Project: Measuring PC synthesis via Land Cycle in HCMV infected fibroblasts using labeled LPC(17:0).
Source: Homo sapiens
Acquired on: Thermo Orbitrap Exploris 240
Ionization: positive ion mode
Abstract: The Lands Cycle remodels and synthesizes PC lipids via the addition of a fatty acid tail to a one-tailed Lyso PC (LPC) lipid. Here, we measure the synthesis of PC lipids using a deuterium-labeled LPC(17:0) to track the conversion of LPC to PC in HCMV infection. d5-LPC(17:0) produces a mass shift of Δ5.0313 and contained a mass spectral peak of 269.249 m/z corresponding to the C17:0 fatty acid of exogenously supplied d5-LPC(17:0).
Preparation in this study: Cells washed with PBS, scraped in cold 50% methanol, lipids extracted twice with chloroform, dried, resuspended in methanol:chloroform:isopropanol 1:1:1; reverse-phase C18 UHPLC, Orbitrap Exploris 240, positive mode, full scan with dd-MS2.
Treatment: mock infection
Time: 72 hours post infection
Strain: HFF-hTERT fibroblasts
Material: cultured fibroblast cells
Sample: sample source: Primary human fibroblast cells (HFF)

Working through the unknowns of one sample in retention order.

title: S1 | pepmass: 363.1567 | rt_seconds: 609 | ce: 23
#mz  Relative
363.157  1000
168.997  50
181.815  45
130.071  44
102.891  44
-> Best ion formula, uncertain: C21H24NaO4+. Another ion of the same compound would help confirm this.

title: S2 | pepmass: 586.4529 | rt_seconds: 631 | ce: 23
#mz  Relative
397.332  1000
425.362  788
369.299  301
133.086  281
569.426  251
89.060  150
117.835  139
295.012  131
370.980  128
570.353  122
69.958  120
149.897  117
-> Best ion formula, uncertain: C29H64NO10+. Much of the strong signal is not assigned to this ion. The spectrum may be mixed.

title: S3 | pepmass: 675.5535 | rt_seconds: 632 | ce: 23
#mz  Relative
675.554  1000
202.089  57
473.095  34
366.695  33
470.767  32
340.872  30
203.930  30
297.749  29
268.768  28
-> Ion formula C40H76NaO6+; adduct and structure open. Another ion of the same compound would help confirm this.

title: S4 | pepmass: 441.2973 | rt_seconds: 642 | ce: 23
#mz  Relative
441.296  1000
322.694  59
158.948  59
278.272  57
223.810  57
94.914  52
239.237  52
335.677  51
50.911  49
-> Best ion formula, uncertain: C26H42NaO4+. Another ion of the same compound would help confirm this. The spectrum may be mixed.

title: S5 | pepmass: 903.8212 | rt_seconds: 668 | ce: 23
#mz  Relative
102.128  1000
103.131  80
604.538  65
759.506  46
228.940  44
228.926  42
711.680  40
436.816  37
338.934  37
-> Ion formula C57H108NO6+; adduct and structure open. The selected precursor is its M+1 isotope peak.

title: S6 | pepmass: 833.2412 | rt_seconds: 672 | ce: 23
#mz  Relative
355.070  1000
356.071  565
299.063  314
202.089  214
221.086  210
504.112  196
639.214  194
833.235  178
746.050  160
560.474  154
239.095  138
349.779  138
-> Likely siloxane background ion.

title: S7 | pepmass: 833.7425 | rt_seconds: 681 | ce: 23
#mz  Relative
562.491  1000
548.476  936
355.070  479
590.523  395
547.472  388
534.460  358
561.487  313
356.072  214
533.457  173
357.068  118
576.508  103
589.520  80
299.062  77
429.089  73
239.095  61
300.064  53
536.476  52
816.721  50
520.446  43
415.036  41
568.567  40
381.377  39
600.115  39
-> Ion formula C52H98NO6+; adduct and structure open. The selected precursor is its M+1 isotope peak.

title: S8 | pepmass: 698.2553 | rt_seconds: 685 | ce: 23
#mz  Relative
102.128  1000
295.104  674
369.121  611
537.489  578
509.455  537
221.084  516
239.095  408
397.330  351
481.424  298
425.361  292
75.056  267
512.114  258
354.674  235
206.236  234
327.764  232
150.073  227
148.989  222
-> No confident match or formula. The spectrum may be mixed.

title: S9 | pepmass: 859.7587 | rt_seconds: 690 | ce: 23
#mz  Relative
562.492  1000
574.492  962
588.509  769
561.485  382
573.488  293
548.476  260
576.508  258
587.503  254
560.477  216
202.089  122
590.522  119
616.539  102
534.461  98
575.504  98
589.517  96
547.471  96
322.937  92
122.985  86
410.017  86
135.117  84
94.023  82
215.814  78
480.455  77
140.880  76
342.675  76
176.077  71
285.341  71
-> Ion formula C54H100NO6+; adduct and structure open. The selected precursor is its M+1 isotope peak.

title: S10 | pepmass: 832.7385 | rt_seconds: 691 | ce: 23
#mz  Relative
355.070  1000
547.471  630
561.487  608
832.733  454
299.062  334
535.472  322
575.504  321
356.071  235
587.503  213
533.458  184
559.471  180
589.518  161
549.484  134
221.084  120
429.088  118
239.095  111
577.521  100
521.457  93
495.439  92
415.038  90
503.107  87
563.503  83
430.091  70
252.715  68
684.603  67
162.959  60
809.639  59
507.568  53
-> Best ion formula, uncertain: C52H98NO6+.

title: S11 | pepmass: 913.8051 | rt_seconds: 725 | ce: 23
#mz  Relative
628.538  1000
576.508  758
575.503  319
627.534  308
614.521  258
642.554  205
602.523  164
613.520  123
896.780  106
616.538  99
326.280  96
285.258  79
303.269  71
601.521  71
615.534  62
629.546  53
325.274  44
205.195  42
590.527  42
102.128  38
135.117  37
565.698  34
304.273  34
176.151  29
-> Ion formula C58H106NO6+; adduct and structure open. The selected precursor is its M+1 isotope peak.

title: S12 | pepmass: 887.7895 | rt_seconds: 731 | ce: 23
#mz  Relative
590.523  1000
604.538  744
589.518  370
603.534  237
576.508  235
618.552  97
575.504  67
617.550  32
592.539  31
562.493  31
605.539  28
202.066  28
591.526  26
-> Best ion formula, uncertain: C56H104NO6+. The selected precursor is its M+1 isotope peak.

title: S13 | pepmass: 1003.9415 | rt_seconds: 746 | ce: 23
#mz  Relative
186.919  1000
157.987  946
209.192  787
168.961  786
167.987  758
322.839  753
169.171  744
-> Best ion formula, uncertain: C63H123N2O6+. Another ion of the same compound would help confirm this. Much of the strong signal is not assigned to this ion.

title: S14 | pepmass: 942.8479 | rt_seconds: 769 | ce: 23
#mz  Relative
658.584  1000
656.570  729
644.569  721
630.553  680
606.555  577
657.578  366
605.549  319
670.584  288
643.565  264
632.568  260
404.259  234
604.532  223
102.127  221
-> Ion formula C60H112NO6+; adduct and structure open.

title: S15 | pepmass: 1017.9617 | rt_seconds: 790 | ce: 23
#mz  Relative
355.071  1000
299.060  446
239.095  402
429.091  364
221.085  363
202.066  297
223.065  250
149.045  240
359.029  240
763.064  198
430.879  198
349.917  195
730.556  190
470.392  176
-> Likely siloxane background ion.

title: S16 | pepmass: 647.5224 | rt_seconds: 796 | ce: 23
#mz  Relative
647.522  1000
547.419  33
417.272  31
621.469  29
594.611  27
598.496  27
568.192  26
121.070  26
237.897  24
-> Ion formula C38H72NaO6+; adduct and structure open. Another ion of the same compound would help confirm this.

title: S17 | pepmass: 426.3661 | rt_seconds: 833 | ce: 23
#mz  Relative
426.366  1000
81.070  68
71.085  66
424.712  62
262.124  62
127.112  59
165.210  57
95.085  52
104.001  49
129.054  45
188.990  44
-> Ion formula C26H49O4+; adduct and structure open. The selected precursor is its M+1 isotope peak.

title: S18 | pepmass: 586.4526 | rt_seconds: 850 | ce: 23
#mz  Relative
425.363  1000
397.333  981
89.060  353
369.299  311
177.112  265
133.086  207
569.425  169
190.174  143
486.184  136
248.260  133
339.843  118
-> Tentatively CCCCCCCCCCCOCCOCCOCCOCCOCCOCCOCCOCCOCCO or a related isomer (C29H60O10, [M+NH4]+). The spectrum may be mixed.
Structure candidates for C29H60O10 [M+NH4]+, most likely first: 30% CCCCCCCCCCCOCCOCCOCCOCCOCCOCCOCCOCCOCCO; 70% something else

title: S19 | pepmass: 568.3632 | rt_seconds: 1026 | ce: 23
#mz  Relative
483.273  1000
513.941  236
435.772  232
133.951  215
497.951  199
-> Tentative formulas, best first: C34H50NO6+ (35% of fragment height).
